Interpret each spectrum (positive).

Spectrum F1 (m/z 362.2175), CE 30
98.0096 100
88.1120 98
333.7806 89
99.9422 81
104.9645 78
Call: Ion formula probably C17H32NO7+. A better scan would help confirm this. Some main peaks are unassigned, so the spectrum may be mixed. Retention 16.9 min.

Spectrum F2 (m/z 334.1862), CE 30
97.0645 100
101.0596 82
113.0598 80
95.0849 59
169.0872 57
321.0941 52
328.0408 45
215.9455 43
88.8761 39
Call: Ion formula C15H28NO7+; adduct and structure open. A better scan would help confirm this. Retention 16.9 min.
Peaks: 113.0598: C6H9O2+; 101.0596: C5H9O2+; 97.0645: C6H9O+; 95.0849: C7H11+

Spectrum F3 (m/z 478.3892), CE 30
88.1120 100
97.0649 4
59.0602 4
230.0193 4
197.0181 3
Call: Ion formula probably C29H52NO4+. Retention 16.9 min.
Peaks: 97.0649: C6H9O+; 88.1120: C5H14N+

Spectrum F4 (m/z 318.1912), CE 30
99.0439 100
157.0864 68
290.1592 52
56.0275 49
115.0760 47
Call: Ion formula probably C15H28NO6+. Retention 16.9 min.
Peaks: 290.1592: C13H24NO6+ (loss of C2H4); 157.0864: C8H13O3+; 115.0760: C6H11O2+; 99.0439: C5H7O2+

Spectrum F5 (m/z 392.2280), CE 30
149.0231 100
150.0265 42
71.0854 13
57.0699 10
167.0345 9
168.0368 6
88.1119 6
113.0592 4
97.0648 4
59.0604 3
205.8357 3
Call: Ion formula probably C18H34NO8+. Another ion of the same compound would help confirm this. The spectrum may be mixed. Retention 16.9 min.
Peaks: 167.0345: C8H7O4+; 149.0231: C8H5O3+; 113.0592: C6H9O2+; 88.1119: C5H14N+; 71.0854: C5H11+; 57.0699: C4H9+

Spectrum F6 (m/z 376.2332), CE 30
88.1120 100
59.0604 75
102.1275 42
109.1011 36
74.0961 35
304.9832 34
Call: Ion formula probably C18H34NO7+. A better scan would help confirm this. Retention 16.9 min.
Peaks: 109.1011: C8H13+; 102.1275: C6H16N+; 88.1120: C5H14N+; 74.0961: C4H12N+

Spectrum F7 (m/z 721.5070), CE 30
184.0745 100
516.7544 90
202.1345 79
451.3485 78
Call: Ion formula probably C44H70N2O4P+. Another ion of the same compound would help confirm this. Retention 16.9 min.
Peaks: 184.0745: C12H10NO+

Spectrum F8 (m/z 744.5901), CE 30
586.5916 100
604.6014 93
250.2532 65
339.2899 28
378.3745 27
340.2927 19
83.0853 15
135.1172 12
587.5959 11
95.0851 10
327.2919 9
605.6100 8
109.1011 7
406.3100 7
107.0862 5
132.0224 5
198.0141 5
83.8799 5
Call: Ion formula probably C42H83NO7P+. Retention 16.9 min.
Peaks: 604.6014: C40H78NO2+; 586.5916: C40H76NO+; 406.3100: C28H40NO+; 250.2532: C17H32N+; 135.1172: C10H15+; 109.1011: C8H13+; 107.0862: C8H11+; 95.0851: C7H11+; 83.0853: C6H11+

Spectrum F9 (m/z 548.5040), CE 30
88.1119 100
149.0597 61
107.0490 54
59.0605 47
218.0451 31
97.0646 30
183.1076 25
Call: Ion formula C35H66NO3+; adduct and structure open. Likely class: Fatty Acyls. A better scan would help confirm this. The spectrum may be mixed. Retention 16.9 min.
Peaks: 149.0597: C9H9O2+; 107.0490: C7H7O+; 97.0646: C6H9O+

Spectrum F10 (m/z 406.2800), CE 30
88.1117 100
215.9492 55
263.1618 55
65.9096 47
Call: Ion formula probably C20H40NO7+. A better scan would help confirm this. Some main peaks are unassigned, so the spectrum may be mixed. The spectrum may be mixed. Retention 16.9 min.

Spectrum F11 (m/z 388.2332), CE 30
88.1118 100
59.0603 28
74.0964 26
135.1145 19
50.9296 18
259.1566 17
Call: Ion formula probably C19H34NO7+. Another ion of the same compound would help confirm this. The spectrum may be mixed. Retention 16.9 min.
Peaks: 259.1566: C16H21NO2+•; 88.1118: C5H14N+; 74.0964: C4H12N+

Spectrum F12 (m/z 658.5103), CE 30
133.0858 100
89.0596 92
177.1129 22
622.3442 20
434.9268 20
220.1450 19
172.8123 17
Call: C33H72NO11+; most likely C33H68O11 as [M+NH4]+. No structure assigned. Retention 16.9 min.
Peaks: 220.1450: C14H20O2+•; 133.0858: C6H13O3+; 89.0596: C4H9O2+
Possible structures for C33H68O11 [M+NH4]+ (probability): C13-Alcohol-10-ethoxylate, CCCCCCCCCCCCCOCCOCCOCCOCCOCCOCCOCCOCCOCCOCCO 0.22; other 0.78

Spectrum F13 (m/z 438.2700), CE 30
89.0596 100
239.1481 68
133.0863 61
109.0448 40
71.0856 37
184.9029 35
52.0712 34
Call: Ion formula probably C20H40NO9+. This spectrum alone may not be enough to confirm it. The spectrum may be mixed. Retention 16.9 min.
Peaks: 239.1481: C10H23O6+; 133.0863: C6H13O3+; 89.0596: C4H9O2+; 71.0856: C5H11+

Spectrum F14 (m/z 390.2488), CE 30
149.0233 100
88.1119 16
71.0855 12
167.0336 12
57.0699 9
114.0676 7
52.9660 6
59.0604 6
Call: Fragments with one fitting formula: 88.1119 C5H14N+, 71.0855 C5H11+, 59.0604 C2H7N2+, 57.0699 C4H9+. Retention 17.0 min.

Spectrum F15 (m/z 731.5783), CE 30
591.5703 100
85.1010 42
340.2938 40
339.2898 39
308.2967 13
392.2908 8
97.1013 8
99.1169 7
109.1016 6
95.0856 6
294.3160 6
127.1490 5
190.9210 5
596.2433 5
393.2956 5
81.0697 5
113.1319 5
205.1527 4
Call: Ion formula C41H81NO7P+; adduct and structure open. What was isolated is the M+1 isotope of that ion. Retention 17.0 min.

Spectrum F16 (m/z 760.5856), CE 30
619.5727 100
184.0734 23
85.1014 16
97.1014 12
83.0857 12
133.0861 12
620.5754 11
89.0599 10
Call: Ion formula C42H83NO8P+; adduct and structure open. Retention 17.0 min.

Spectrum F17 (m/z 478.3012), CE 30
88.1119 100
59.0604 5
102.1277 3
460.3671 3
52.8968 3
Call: Fragments with one fitting formula: 88.1119 C5H14N+, 59.0604 C2H7N2+. The spectrum may be mixed. Retention 17.0 min.

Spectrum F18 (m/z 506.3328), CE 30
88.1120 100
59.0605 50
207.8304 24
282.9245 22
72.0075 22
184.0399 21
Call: Fragments with one fitting formula: 88.1120 C5H14N+, 72.0075 C2H2NO2+, 59.0605 C2H7N2+. The spectrum may be mixed. Retention 17.0 min.

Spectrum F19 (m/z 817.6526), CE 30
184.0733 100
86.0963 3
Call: [M+H]+ of PC 38:1, C46H90NO8P. What was isolated is the M+1 isotope of that ion. The spectrum may be mixed. Retention 17.0 min.

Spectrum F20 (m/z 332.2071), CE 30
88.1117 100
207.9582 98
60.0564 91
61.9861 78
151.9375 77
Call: Ion formula probably C16H30NO6+. A better scan would help confirm this. Retention 17.0 min.

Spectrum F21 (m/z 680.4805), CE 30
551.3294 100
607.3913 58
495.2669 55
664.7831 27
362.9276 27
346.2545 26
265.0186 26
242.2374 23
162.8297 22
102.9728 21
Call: Ion formula probably C42H67NO4P+. A better scan would help confirm this. Retention 17.0 min.

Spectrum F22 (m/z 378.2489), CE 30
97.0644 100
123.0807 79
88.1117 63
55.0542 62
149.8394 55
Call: Ion formula probably C18H36NO7+. A better scan would help confirm this. The spectrum may be mixed. Retention 17.0 min.
Peaks: 123.0807: C8H11O+; 97.0644: C6H9O+; 88.1117: C5H14N+; 55.0542: C4H7+

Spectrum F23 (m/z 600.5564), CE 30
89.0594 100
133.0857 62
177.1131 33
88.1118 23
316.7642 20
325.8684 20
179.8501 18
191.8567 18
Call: Ion formula probably C36H74NO5+. A better scan would help confirm this. Retention 17.0 min.
Peaks: 88.1118: C5H14N+

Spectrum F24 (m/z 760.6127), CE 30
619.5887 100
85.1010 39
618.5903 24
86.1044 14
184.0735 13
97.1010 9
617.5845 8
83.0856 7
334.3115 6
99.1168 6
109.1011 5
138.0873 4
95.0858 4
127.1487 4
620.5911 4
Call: Ion formula probably C43H85NO7P+. What was isolated is the M+2 isotope of that ion. Retention 17.0 min.

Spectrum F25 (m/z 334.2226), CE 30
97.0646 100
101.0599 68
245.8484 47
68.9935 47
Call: Ion formula C16H32NO6+; adduct and structure open. A better scan would help confirm this. The spectrum may be mixed. Retention 17.0 min.
Peaks: 101.0599: C5H9O2+; 97.0646: C6H9O+

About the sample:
Organism or sample type: Caenorhabditis elegans
Mass spectrometer: Thermo Orbitrap ID-X Tribrid
Study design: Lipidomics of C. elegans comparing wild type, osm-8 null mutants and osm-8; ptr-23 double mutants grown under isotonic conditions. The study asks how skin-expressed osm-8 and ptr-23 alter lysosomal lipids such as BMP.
Medium: NGM plates with OP50, 51 mM NaCl
Time: day 1 adult
Method: positive mode lipidomics, C18
Material: whole worms (day 1 adults)
Genotype: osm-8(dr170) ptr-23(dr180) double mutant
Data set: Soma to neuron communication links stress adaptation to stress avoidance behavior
